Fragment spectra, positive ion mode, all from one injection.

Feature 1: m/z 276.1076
72.081,13(C4H10N+) 81.033,6(C5H5O+) 82.065,4(C5H8N+) 84.044,19(C4H6NO+) 86.096,24(C5H12N+) 96.044,22(C5H6NO+) 98.060,9(C5H8NO+) 109.029,7(C6H5O2+) 126.055,26(C6H8NO2+) 129.102,7
138.055,100(C7H8NO2+) 144.065,20(C6H10NO3+) 168.066,20(C8H10NO3+) 186.075,18(C8H12NO4+ loss of C3H6O3)
Annotation?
Tentatively N-Acetylmuramic Acid, CC(=O)NC1C(O)OC(CO)C(O)C1OC(C)C(=O)O (C11H19NO8, [M+H-H2O]+). Likely class: Organooxygen compounds. Retention 1.2 min.
Candidates, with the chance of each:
  0.68 N-Acetylmuramic Acid, CC(=O)NC1C(O)OC(CO)C(O)C1OC(C)C(=O)O as [M+H-H2O]+
  0.18 CC(O)=NC1C2OCC(O2)C(O)C1OC(C)C(=O)O as [M+H]+
  0.14 something else

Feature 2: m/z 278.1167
56.050,19(C3H6N+) 58.065,7(C3H8N+) 61.011,11(C2H5S+) 83.060,59(C4H7N2+) 84.044,56(C4H6NO+) 84.081,23(C5H10N+) 91.054,100(C7H7+) 91.123,5 97.967,4 101.071,9(C4H9N2O+)
104.053,17(C4H10NS+) 105.070,73(C8H9+) 115.054,8(C9H7+) 117.070,65(C9H9+) 129.070,9 133.031,8(C5H9O2S+) 150.058,26(C5H12NO2S+) 155.086,20 167.081,24(C8H11N2O2+) 178.077,7
179.085,12(C6H15N2O2S+ loss of C4H5NO2) 180.895,6 191.085,37(C7H15N2O2S+ loss of C3H5NO2) 192.094,5 193.102,7(C7H17N2O2S+ loss of C3H3NO2) 203.085,13(C8H15N2O2S+ loss of C2H5NO2) 204.093,11 205.101,15(C8H17N2O2S+ loss of C2H3NO2) 213.087,15(C9H13N2O4+ loss of CH7NS) 215.086,5(C9H15N2O2S+ loss of CH5NO2)
218.109,21 231.116,5 233.132,60 260.106,62(C10H18N3O3S+ loss of H2O) 261.091,23(C10H17N2O4S+ loss of NH3) 266.965,4
Annotation?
[M+H]+ of C10H19N3O4S; a weak lead is Gln-Met, CSCCC(NC(=O)C(N)CCC(N)=O)C(=O)O or something close to it. Retention 1.2 min.
Candidates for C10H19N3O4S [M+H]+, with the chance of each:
  0.51 Gln-Met, CSCCC(NC(=O)C(N)CCC(N)=O)C(=O)O
  0.49 something else

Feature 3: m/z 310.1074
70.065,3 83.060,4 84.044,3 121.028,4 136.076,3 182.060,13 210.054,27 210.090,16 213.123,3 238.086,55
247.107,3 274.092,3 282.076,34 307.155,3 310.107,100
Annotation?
Precursor loses C2H4 to 282.076. Fragments with one fitting formula: 84.044 C4H6NO+, 83.060 C4H7N2+. Formula candidates: C13H17ClN5O2+ (92% of fragment height); C10H20N3O6S+ (88% of fragment height). Retention 1.2 min.

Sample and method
Species: Mus musculus
MS platform: Q Exactive
Study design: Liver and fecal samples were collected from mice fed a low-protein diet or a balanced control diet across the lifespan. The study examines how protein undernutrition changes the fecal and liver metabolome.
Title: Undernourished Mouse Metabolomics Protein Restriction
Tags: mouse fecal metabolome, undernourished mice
